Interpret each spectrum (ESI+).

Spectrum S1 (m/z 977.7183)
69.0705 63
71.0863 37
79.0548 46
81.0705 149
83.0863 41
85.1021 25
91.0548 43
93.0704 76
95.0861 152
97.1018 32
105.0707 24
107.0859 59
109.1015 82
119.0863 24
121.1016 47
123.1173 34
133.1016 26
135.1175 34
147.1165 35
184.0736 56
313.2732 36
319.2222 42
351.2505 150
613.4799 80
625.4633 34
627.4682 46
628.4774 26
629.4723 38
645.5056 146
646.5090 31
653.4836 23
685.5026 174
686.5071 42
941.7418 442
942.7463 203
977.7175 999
Precursor loses HCl to 941.7418. Low-mass fragments fit 135.1175 C10H15+, 133.1016 C10H13+, 123.1173 C9H15+, 121.1016 C9H13+, 119.0863 C9H11+, 109.1015 C8H13+, 107.0859 C8H11+, 105.0707 C8H9+, 97.1018 C7H13+, 95.0861 C7H11+, 93.0704 C7H9+, 91.0548 C7H7+, 85.1021 C6H13+, 83.0863 C6H11+, 81.0705 C6H9+, 79.0548 C6H7+, 71.0863 C5H11+, 69.0705 C5H9+. No formula scored well. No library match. Eluted at 644 s.

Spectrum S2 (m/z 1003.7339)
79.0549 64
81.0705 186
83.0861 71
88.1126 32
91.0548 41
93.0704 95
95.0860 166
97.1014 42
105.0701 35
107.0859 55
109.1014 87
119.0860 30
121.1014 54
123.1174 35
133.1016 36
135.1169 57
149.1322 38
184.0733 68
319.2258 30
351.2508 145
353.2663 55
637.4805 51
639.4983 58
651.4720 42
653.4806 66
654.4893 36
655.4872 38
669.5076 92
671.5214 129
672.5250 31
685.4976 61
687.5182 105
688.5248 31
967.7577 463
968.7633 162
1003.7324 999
Precursor loses HCl to 967.7577. Low-mass fragments fit 135.1169 C10H15+, 133.1016 C10H13+, 123.1174 C9H15+, 121.1014 C9H13+, 119.0860 C9H11+, 109.1014 C8H13+, 107.0859 C8H11+, 105.0701 C8H9+, 97.1014 C7H13+, 95.0860 C7H11+, 93.0704 C7H9+, 91.0548 C7H7+, 88.1126 C5H14N+, 83.0861 C6H11+, 81.0705 C6H9+, 79.0549 C6H7+. No formula scored well. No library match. Eluted at 644 s.

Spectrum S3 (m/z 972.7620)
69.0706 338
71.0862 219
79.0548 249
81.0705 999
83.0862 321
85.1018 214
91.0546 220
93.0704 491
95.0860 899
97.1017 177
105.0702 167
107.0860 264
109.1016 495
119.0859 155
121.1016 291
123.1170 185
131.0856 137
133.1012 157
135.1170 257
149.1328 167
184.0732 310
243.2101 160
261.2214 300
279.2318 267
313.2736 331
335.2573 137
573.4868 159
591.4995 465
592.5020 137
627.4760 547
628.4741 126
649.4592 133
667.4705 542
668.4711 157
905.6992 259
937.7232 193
Low-mass fragments fit 149.1328 C11H17+, 135.1170 C10H15+, 133.1012 C10H13+, 131.0856 C10H11+, 123.1170 C9H15+, 121.1016 C9H13+, 119.0859 C9H11+, 109.1016 C8H13+, 107.0860 C8H11+, 105.0702 C8H9+, 97.1017 C7H13+, 95.0860 C7H11+, 93.0704 C7H9+, 91.0546 C7H7+, 85.1018 C6H13+, 83.0862 C6H11+, 81.0705 C6H9+, 79.0548 C6H7+, 71.0862 C5H11+, 69.0706 C5H9+. Possible markers: 91.0546 (benzyl or tropylium). No formula scored well. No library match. Eluted at 645 s.

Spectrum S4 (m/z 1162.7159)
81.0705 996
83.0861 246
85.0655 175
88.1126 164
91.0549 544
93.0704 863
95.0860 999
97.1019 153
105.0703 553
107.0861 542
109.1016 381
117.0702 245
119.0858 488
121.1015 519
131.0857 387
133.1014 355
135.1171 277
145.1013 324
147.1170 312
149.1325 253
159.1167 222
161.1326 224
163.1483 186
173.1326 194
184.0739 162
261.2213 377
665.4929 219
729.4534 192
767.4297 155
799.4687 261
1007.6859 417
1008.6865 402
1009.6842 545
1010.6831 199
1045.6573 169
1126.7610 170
Low-mass fragments fit 173.1326 C13H17+, 163.1483 C12H19+, 161.1326 C12H17+, 149.1325 C11H17+, 147.1170 C11H15+, 145.1013 C11H13+, 135.1171 C10H15+, 133.1014 C10H13+, 131.0857 C10H11+, 121.1015 C9H13+, 119.0858 C9H11+, 117.0702 C9H9+, 109.1016 C8H13+, 107.0861 C8H11+, 105.0703 C8H9+, 97.1019 C7H13+, 95.0860 C7H11+, 93.0704 C7H9+, 91.0549 C7H7+, 88.1126 C5H14N+, 83.0861 C6H11+, 81.0705 C6H9+. Possible markers: 91.0549 (benzyl or tropylium). No formula scored well. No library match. Eluted at 645 s.

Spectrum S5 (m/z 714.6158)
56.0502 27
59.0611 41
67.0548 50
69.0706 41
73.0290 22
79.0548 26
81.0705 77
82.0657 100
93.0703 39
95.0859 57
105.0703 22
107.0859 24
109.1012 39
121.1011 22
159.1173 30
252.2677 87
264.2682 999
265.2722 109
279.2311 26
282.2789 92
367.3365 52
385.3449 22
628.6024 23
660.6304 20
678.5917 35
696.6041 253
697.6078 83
Low-mass fragments fit 95.0859 C7H11+, 82.0657 C5H8N+, 81.0705 C6H9+, 67.0548 C5H7+. No formula scored well. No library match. Eluted at 647 s.

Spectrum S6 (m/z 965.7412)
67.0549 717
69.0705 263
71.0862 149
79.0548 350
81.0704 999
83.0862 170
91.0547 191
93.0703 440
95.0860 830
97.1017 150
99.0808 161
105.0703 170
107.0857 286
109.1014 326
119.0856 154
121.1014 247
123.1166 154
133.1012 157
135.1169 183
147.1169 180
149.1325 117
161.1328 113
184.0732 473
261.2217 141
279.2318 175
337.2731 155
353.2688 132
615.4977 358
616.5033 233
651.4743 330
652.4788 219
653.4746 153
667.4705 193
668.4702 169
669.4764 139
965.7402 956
Low-mass fragments fit 161.1328 C12H17+, 149.1325 C11H17+, 147.1169 C11H15+, 135.1169 C10H15+, 133.1012 C10H13+, 121.1014 C9H13+, 119.0856 C9H11+, 109.1014 C8H13+, 107.0857 C8H11+, 105.0703 C8H9+, 97.1017 C7H13+, 95.0860 C7H11+, 93.0703 C7H9+, 91.0547 C7H7+, 83.0862 C6H11+, 81.0704 C6H9+, 79.0548 C6H7+, 71.0862 C5H11+, 69.0705 C5H9+, 67.0549 C5H7+. Possible markers: 91.0547 (benzyl or tropylium). No formula scored well. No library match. Eluted at 647 s.

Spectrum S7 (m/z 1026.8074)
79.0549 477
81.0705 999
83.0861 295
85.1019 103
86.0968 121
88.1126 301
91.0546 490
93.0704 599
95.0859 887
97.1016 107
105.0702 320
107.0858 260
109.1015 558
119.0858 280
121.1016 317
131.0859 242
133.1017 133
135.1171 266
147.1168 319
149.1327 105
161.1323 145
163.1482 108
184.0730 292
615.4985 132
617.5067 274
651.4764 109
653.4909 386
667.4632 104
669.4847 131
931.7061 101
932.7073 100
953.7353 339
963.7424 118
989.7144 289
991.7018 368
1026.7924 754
Low-mass fragments fit 163.1482 C12H19+, 149.1327 C11H17+, 147.1168 C11H15+, 135.1171 C10H15+, 133.1017 C10H13+, 131.0859 C10H11+, 121.1016 C9H13+, 119.0858 C9H11+, 109.1015 C8H13+, 107.0858 C8H11+, 105.0702 C8H9+, 97.1016 C7H13+, 95.0859 C7H11+, 93.0704 C7H9+, 91.0546 C7H7+, 88.1126 C5H14N+, 86.0968 C5H12N+, 85.1019 C6H13+, 83.0861 C6H11+, 81.0705 C6H9+, 79.0549 C6H7+. Possible markers: 91.0546 (benzyl or tropylium). No formula scored well. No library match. Eluted at 648 s.

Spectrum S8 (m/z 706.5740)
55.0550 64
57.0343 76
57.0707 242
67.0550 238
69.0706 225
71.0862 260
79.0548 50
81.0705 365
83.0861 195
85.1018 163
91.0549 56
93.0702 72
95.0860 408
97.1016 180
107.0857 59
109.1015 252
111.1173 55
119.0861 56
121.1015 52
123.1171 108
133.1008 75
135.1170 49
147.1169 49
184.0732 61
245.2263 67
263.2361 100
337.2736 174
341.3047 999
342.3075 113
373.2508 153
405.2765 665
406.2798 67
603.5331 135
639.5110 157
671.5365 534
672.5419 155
Precursor loses H2O + NH3 to 671.5365. Formula candidates: C39H81NO7P+ (score 0.52, explains 96%). Top candidate: [M+H]+ of C39H80NO7P. Assuming C39H81NO7P+: peaks explained: 671.5365 C39H76O6P+, 639.5110 C38H72O5P+, 603.5331 C39H71O4+, 405.2765 C21H42O5P+, 373.2508 C20H38O4P+, 341.3047 C21H41O3+, 337.2736 C21H37O3+, 263.2361 C18H31O+, 245.2263 C18H29+, 184.0732 C5H15NO4P+, 147.1169 C11H15+, 135.1170 C10H15+, 133.1008 C10H13+, 123.1171 C9H15+, 121.1015 C9H13+, 119.0861 C9H11+, 111.1173 C8H15+, 109.1015 C8H13+, 107.0857 C8H11+, 97.1016 C7H13+, 95.0860 C7H11+, 93.0702 C7H9+, 91.0549 C7H7+, 85.1018 C6H13+, 83.0861 C6H11+, 81.0705 C6H9+, 79.0548 C6H7+, 71.0862 C5H11+, 69.0706 C5H9+, 67.0550 C5H7+, 57.0707 C4H9+, 57.0343 C3H5O+, 55.0550 C4H7+. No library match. Eluted at 648 s.

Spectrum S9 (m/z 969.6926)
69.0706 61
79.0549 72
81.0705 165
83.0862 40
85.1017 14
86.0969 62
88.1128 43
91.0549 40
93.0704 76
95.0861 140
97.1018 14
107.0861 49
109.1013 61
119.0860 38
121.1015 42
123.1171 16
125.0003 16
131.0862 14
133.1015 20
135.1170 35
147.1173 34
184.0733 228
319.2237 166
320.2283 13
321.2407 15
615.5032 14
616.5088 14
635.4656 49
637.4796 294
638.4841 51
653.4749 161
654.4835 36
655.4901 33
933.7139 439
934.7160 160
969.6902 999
Low-mass fragments fit 147.1173 C11H15+, 135.1170 C10H15+, 121.1015 C9H13+, 119.0860 C9H11+, 109.1013 C8H13+, 107.0861 C8H11+, 95.0861 C7H11+, 93.0704 C7H9+, 91.0549 C7H7+, 88.1128 C5H14N+, 86.0969 C5H12N+, 83.0862 C6H11+, 81.0705 C6H9+, 79.0549 C6H7+, 69.0706 C5H9+. No formula scored well. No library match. Eluted at 649 s.

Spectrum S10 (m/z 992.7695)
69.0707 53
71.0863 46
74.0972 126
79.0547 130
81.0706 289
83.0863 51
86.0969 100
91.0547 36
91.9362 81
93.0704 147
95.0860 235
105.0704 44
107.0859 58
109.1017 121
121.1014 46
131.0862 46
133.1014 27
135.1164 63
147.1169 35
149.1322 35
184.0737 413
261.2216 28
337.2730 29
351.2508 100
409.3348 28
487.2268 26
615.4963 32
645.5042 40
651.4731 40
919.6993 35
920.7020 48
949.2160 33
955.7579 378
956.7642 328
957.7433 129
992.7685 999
Low-mass fragments fit 147.1169 C11H15+, 133.1014 C10H13+, 131.0862 C10H11+, 121.1014 C9H13+, 109.1017 C8H13+, 107.0859 C8H11+, 105.0704 C8H9+, 95.0860 C7H11+, 93.0704 C7H9+, 91.0547 C7H7+, 86.0969 C5H12N+, 83.0863 C6H11+, 81.0706 C6H9+, 79.0547 C6H7+, 74.0972 C4H12N+, 71.0863 C5H11+, 69.0707 C5H9+. No formula scored well. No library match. Eluted at 649 s.

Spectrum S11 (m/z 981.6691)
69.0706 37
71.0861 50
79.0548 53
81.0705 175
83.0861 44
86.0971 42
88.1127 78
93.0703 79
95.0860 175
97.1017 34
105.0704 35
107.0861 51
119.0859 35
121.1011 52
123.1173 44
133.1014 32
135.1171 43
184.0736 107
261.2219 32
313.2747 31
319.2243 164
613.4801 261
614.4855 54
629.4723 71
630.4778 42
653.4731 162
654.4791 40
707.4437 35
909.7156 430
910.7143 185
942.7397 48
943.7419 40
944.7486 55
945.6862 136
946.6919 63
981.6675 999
Low-mass fragments fit 135.1171 C10H15+, 133.1014 C10H13+, 123.1173 C9H15+, 121.1011 C9H13+, 119.0859 C9H11+, 107.0861 C8H11+, 105.0704 C8H9+, 97.1017 C7H13+, 95.0860 C7H11+, 93.0703 C7H9+, 88.1127 C5H14N+, 86.0971 C5H12N+, 83.0861 C6H11+, 81.0705 C6H9+, 79.0548 C6H7+, 71.0861 C5H11+, 69.0706 C5H9+. No formula scored well. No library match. Eluted at 650 s.

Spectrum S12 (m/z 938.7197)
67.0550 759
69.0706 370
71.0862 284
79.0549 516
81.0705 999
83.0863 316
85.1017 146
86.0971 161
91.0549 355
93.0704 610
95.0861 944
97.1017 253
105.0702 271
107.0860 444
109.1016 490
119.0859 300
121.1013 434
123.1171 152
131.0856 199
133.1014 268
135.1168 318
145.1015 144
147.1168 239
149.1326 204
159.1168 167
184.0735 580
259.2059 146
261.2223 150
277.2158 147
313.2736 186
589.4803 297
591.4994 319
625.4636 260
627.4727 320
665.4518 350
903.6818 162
Low-mass fragments fit 159.1168 C12H15+, 149.1326 C11H17+, 147.1168 C11H15+, 145.1015 C11H13+, 135.1168 C10H15+, 133.1014 C10H13+, 131.0856 C10H11+, 123.1171 C9H15+, 121.1013 C9H13+, 119.0859 C9H11+, 109.1016 C8H13+, 107.0860 C8H11+, 105.0702 C8H9+, 97.1017 C7H13+, 95.0861 C7H11+, 93.0704 C7H9+, 91.0549 C7H7+, 86.0971 C5H12N+, 85.1017 C6H13+, 83.0863 C6H11+, 81.0705 C6H9+, 79.0549 C6H7+, 71.0862 C5H11+, 69.0706 C5H9+, 67.0550 C5H7+. Possible markers: 91.0549 (benzyl or tropylium). No formula scored well. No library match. Eluted at 650 s.

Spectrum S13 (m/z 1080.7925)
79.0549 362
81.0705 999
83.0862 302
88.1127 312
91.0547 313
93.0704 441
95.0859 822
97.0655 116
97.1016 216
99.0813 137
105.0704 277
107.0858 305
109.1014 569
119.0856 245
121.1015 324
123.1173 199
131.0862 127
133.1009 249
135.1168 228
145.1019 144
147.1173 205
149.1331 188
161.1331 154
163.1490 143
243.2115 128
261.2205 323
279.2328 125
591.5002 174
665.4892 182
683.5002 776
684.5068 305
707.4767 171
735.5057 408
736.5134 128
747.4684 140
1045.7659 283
Precursor loses H2O + NH3 to 1045.7659. Low-mass fragments fit 163.1490 C12H19+, 161.1331 C12H17+, 149.1331 C11H17+, 147.1173 C11H15+, 145.1019 C11H13+, 135.1168 C10H15+, 131.0862 C10H11+, 123.1173 C9H15+, 121.1015 C9H13+, 119.0856 C9H11+, 109.1014 C8H13+, 107.0858 C8H11+, 105.0704 C8H9+, 99.0813 C6H11O+, 97.1016 C7H13+, 95.0859 C7H11+, 93.0704 C7H9+, 91.0547 C7H7+, 88.1127 C5H14N+, 83.0862 C6H11+, 81.0705 C6H9+, 79.0549 C6H7+. Possible markers: 91.0547 (benzyl or tropylium). No formula scored well. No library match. Eluted at 651 s.

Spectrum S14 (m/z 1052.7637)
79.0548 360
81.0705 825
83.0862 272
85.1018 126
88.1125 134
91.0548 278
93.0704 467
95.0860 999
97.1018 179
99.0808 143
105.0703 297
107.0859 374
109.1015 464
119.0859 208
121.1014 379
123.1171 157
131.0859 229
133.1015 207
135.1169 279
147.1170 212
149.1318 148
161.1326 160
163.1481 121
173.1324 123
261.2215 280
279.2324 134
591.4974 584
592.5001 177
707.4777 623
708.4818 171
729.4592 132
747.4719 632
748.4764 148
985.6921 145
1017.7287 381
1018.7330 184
Precursor loses H2O + NH3 to 1017.7287. Low-mass fragments fit 163.1481 C12H19+, 161.1326 C12H17+, 147.1170 C11H15+, 135.1169 C10H15+, 133.1015 C10H13+, 131.0859 C10H11+, 123.1171 C9H15+, 121.1014 C9H13+, 119.0859 C9H11+, 109.1015 C8H13+, 107.0859 C8H11+, 105.0703 C8H9+, 97.1018 C7H13+, 95.0860 C7H11+, 93.0704 C7H9+, 91.0548 C7H7+, 88.1125 C5H14N+, 85.1018 C6H13+, 83.0862 C6H11+, 81.0705 C6H9+, 79.0548 C6H7+. Possible markers: 91.0548 (benzyl or tropylium). No formula scored well. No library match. Eluted at 652 s.

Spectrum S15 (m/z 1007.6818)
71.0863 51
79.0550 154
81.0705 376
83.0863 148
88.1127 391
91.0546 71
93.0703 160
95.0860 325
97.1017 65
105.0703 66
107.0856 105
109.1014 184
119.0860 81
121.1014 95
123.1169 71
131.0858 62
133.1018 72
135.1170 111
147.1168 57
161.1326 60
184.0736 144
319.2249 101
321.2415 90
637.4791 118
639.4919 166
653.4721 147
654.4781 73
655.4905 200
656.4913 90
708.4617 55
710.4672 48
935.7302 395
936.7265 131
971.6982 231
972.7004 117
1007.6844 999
Low-mass fragments fit 161.1326 C12H17+, 147.1168 C11H15+, 135.1170 C10H15+, 133.1018 C10H13+, 131.0858 C10H11+, 123.1169 C9H15+, 121.1014 C9H13+, 119.0860 C9H11+, 109.1014 C8H13+, 107.0856 C8H11+, 105.0703 C8H9+, 97.1017 C7H13+, 95.0860 C7H11+, 93.0703 C7H9+, 91.0546 C7H7+, 88.1127 C5H14N+, 83.0863 C6H11+, 81.0705 C6H9+, 79.0550 C6H7+, 71.0863 C5H11+. Possible markers: 91.0546 (benzyl or tropylium). No formula scored well. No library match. Eluted at 652 s.

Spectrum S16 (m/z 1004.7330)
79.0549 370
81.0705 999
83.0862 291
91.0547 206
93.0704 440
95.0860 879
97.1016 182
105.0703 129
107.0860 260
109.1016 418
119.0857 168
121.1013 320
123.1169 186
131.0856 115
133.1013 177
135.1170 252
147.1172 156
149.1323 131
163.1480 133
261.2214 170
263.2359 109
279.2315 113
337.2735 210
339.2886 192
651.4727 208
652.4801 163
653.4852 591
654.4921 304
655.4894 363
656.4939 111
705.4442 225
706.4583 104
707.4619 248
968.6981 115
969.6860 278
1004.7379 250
Low-mass fragments fit 147.1172 C11H15+, 135.1170 C10H15+, 133.1013 C10H13+, 131.0856 C10H11+, 123.1169 C9H15+, 121.1013 C9H13+, 119.0857 C9H11+, 109.1016 C8H13+, 107.0860 C8H11+, 105.0703 C8H9+, 97.1016 C7H13+, 95.0860 C7H11+, 93.0704 C7H9+, 91.0547 C7H7+, 83.0862 C6H11+, 81.0705 C6H9+, 79.0549 C6H7+. Possible markers: 91.0547 (benzyl or tropylium). No formula scored well. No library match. Eluted at 653 s.

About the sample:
Sample origin: Homo sapiens
Preparation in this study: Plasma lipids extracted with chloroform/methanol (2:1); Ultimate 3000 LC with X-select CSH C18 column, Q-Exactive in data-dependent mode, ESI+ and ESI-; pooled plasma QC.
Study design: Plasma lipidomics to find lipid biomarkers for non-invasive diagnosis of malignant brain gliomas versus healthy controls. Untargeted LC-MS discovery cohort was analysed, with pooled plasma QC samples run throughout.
Material: plasma
Extract: chloroform/methanol (2:1)
Study: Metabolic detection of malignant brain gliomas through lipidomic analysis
Tags: Malignant brain gliomas, Lipidomics
